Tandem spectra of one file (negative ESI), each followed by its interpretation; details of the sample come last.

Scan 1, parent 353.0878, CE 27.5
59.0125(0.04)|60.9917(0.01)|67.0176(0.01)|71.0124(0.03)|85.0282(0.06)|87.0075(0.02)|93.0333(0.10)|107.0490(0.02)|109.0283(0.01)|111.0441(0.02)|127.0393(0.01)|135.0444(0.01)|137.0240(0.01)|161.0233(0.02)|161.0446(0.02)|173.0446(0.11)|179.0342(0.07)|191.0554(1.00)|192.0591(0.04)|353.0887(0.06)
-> [M-H]- of C16H18O9; best candidate, uncertain: Chlorogenic Acid, O=C(C=Cc1ccc(O)c(O)c1)OC1CC(O)(C(=O)O)CC(O)C1O. This spectrum alone may not be enough to confirm it. (p = 0.53).
Candidates for C16H18O9 [M-H]-, with the chance of each: Chlorogenic Acid, O=C(C=Cc1ccc(O)c(O)c1)OC1CC(O)(C(=O)O)CC(O)C1O 0.53; none of these 0.47
Fragment ions: 353.0887 C16H17O9- (precursor); 191.0554 C7H11O6- loss of C9H6O3

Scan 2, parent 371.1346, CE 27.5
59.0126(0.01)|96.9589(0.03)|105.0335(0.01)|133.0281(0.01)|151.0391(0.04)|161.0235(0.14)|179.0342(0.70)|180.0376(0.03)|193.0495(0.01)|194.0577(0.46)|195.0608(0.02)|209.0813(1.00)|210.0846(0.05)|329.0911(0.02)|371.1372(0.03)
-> [M-H]- of C17H24O9; a weak lead is Syringin, COc1cc(C=CCO)cc(OC)c1OC1OC(CO)C(O)C(O)C1O or something close to it. Likely class: Organooxygen compounds. (p = 0.67).
Candidates for C17H24O9 [M-H]-, with the chance of each: Syringin, COc1cc(C=CCO)cc(OC)c1OC1OC(CO)C(O)C(O)C1O 0.10; none of these 0.90
Fragment ions: 371.1372 C17H23O9- (precursor); 209.0813 C11H13O4- loss of C6H10O5; 194.0577 C10H10O4-•

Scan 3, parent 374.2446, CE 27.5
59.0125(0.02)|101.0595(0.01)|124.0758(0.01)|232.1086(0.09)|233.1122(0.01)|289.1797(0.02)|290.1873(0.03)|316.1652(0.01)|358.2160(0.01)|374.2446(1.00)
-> [M-H]- of C21H33N3O3; best candidate, uncertain: CC(C)(C)C(=O)Nc1cc(NC(=O)C(C)(C)C)cc(NC(=O)C(C)(C)C)c1. Likely class: Benzene and substituted derivatives. (p = 0.64).
Candidates for C21H33N3O3 [M-H]-, with the chance of each: CC(C)(C)C(=O)Nc1cc(NC(=O)C(C)(C)C)cc(NC(=O)C(C)(C)C)c1 0.64; CC(C)(C)C(=O)Nc1ccc(NC(=O)C(C)(C)C)c(NC(=O)C(C)(C)C)c1 0.03; none of these 0.33
Fragment ions: 374.2446 C21H32N3O3- (precursor); 290.1873 C16H24N3O2- loss of C5H8O; 289.1797 C16H23N3O2-•; 232.1086 C12H14N3O2- loss of C9H18O

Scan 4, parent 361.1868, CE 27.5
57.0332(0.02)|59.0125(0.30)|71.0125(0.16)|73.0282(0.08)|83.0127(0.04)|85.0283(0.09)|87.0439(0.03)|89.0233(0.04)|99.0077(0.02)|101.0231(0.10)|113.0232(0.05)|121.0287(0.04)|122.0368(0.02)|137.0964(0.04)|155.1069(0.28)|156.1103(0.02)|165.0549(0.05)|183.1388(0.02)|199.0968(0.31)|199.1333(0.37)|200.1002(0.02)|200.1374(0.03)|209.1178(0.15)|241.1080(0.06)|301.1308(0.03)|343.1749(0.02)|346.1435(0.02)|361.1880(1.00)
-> Candidate ion formulas, none certain: C18H25N4O4- (93% of fragment height).

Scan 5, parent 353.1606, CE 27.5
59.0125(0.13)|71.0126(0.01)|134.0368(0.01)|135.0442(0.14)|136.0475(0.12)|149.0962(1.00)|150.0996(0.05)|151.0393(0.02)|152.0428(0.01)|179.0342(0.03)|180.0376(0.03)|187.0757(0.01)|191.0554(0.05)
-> Ion formula probably C18H25O7-.

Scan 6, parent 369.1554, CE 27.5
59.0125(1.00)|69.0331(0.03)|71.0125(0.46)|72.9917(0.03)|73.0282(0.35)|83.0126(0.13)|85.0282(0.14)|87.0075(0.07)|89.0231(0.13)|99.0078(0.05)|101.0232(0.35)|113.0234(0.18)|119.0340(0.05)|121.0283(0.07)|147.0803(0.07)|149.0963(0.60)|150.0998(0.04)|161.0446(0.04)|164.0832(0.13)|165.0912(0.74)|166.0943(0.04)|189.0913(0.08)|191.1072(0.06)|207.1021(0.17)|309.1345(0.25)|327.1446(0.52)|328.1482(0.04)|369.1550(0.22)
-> The ion is C18H25O8-.

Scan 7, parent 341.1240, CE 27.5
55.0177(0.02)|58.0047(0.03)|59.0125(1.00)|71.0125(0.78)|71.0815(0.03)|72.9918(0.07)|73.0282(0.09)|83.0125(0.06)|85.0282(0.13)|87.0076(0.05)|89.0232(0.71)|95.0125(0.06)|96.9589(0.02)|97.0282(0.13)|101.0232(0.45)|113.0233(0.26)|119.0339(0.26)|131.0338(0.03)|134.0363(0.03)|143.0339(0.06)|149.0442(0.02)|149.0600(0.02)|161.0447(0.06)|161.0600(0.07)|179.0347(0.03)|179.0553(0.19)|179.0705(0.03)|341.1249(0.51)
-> Ion formula probably C16H21O8-. This spectrum alone may not be enough to confirm it.

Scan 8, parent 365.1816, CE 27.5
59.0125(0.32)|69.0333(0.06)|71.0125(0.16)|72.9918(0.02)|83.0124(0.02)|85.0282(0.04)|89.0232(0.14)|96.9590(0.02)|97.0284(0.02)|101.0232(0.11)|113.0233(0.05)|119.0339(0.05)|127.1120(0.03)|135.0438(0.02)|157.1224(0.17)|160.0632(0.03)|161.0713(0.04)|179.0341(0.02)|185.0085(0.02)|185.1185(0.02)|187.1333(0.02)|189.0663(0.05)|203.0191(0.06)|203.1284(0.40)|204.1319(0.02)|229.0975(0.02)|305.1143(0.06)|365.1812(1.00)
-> Neutral losses: C6H10O5 to 203.1284. Low-mass fragments fit 160.0632 C7H6N5-.

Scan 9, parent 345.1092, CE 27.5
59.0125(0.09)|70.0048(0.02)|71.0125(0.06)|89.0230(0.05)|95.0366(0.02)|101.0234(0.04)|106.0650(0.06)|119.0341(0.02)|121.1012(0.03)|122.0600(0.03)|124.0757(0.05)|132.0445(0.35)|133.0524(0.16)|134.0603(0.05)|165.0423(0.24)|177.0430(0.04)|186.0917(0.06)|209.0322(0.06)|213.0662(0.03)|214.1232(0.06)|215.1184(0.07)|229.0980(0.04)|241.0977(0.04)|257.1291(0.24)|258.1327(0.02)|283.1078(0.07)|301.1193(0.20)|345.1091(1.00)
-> Neutral losses: CO2 to 301.1193. Low-mass fragments fit 165.0423 C6H5N4O2-, 133.0524 C6H5N4-, 95.0366 C3H3N4-.

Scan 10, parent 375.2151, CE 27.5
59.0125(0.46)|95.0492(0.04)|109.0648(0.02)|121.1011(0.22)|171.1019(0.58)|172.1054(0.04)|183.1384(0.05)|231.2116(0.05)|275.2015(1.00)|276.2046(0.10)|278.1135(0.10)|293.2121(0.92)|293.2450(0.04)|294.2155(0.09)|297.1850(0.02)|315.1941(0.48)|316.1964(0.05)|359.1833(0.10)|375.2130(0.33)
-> Neutral losses: C2H4O2 to 315.1941.

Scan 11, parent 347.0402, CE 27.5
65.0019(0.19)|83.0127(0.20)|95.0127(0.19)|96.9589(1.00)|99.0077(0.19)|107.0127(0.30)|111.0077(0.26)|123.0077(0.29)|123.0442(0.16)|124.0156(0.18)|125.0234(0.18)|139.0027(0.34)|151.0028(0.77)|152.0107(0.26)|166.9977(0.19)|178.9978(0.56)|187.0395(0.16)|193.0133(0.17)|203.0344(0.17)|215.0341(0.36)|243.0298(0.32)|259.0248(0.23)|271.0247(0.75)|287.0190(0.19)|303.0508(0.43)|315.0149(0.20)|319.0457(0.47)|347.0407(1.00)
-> The ion is C16H11O9-.

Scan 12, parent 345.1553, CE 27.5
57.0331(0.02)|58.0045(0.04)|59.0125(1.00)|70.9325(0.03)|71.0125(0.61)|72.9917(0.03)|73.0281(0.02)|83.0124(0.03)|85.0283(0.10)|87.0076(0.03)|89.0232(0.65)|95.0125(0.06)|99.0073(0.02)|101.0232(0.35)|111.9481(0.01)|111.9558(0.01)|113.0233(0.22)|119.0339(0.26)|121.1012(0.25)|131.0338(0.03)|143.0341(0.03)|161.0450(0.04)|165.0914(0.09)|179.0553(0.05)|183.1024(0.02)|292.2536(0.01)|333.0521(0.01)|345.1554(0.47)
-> Ion formula probably C16H25O8-. This spectrum alone may not be enough to confirm it.

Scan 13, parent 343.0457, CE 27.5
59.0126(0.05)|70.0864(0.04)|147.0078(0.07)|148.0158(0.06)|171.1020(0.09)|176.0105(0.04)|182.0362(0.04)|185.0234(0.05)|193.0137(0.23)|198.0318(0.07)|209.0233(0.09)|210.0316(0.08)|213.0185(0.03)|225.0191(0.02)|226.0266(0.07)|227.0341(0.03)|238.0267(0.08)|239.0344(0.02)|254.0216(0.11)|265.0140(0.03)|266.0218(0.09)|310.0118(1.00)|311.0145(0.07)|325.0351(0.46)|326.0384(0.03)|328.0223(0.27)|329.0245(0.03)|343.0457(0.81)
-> Likely formula C17H12O8 ([M-H]-, ion C17H11O8-). (p = 0.78).
Candidates for C17H12O8 [M-H]-, with the chance of each: Benthamianin, COc1c(O)cc2oc3c(c(=O)c2c1O)OCc1c-3ccc(O)c1O 0.14; COC(=O)c1c(O)cc2cc3c(c(O)c2c1C)C(=O)C(=O)C(O)=C3O 0.07; COC1=C(c2c(O)cc(O)cc2O)C(=O)C1=C1C(O)=CC(=O)C=C1O 0.05; none of these 0.74
Fragment ions: 343.0457 C17H11O8- (precursor); 325.0351 C17H9O7- loss of H2O; 193.0137 C9H5O5- loss of C8H6O3

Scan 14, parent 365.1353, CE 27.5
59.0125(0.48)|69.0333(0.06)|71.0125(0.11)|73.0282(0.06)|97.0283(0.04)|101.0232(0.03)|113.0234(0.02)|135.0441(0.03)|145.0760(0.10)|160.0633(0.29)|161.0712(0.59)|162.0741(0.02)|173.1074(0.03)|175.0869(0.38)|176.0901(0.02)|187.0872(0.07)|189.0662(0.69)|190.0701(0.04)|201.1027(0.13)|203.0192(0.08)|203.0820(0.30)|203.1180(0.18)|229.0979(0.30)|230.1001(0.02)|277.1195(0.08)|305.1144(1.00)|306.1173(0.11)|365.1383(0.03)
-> Neutral losses: C2H4O2 to 305.1144, C6H10O5 to 203.0820. Low-mass fragments fit 160.0633 C7H6N5-.

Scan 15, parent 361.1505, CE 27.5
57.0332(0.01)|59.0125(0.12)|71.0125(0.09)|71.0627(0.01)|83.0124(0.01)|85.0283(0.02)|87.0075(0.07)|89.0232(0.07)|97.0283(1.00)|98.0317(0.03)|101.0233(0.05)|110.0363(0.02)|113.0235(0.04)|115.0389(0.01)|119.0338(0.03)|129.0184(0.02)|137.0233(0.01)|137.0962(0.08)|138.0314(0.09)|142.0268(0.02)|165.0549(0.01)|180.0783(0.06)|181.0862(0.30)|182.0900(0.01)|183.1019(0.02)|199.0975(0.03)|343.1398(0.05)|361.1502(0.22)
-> Low-mass fragments fit 138.0314 C5H4N3O2-. Candidate ion formulas, none certain: C17H21N4O5- (90% of fragment height).

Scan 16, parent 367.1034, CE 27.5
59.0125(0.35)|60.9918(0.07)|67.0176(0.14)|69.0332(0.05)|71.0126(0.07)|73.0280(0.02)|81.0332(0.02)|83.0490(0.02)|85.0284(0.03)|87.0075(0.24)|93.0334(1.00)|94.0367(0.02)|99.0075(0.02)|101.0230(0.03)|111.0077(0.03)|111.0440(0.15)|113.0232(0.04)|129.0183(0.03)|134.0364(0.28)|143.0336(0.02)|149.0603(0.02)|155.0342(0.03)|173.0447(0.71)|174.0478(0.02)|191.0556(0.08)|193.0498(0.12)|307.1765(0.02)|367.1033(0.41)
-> Ion formula probably C17H19O9-. This spectrum alone may not be enough to confirm it.

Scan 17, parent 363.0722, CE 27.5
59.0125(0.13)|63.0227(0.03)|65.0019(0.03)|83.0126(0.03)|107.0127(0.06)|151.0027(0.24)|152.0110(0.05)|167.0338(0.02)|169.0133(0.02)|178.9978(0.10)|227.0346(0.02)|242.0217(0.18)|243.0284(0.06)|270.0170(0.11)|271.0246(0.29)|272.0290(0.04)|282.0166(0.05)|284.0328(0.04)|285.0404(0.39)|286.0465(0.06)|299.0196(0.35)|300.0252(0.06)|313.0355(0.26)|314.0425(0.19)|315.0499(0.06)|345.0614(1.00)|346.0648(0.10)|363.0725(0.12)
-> Likely formula C17H16O9 ([M-H]-, ion C17H15O9-). (p = 0.89).
Fragment ions: 363.0725 C17H15O9- (precursor); 345.0614 C17H13O8- loss of H2O; 313.0355 C16H9O7- loss of CH6O2; 285.0404 C15H9O6- loss of C2H6O3

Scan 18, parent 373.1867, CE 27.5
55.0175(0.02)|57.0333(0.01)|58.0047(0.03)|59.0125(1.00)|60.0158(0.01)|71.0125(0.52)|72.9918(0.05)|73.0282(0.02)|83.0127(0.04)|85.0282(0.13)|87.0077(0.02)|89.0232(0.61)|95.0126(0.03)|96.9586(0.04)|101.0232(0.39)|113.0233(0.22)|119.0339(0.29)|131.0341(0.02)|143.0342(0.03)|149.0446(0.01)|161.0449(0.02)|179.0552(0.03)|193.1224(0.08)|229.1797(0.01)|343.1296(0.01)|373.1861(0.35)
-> Ion formula probably C18H29O8-. This spectrum alone may not be enough to confirm it.

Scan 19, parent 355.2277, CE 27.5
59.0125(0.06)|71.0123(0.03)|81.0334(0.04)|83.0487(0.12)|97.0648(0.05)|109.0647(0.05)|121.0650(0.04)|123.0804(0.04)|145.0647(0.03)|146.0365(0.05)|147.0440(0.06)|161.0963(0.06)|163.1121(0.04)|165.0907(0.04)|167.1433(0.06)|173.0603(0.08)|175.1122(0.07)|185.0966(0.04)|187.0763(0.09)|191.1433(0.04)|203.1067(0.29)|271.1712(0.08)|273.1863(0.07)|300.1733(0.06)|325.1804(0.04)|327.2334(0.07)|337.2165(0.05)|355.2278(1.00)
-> Ion formula probably C23H31O3-.

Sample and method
Organism listed for the study: Oenanthe javanica
Instrument: Q Exactive
Project: Reference metabolome of Oenanthe javanica, several tissues, redundant spectra removed
